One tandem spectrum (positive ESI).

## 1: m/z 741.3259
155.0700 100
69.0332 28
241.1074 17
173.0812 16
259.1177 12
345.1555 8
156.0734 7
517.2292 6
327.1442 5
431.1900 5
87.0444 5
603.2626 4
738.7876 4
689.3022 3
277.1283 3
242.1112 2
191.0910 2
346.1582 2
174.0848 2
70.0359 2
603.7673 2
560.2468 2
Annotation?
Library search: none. No formula scored well. Small ions: 155.0700 C8H11O3+, 69.0332 C4H5O+. It comes off at 13.7 min.

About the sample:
Organism: Burkholderia cenocepacia
Acquired on: impact II
Method: positive mode, impact II
Strain: K56-2
Medium: synthetic CF sputum medium (SCFM2)
Genotype: hmgA mutant (pyomelanin-producing)
Data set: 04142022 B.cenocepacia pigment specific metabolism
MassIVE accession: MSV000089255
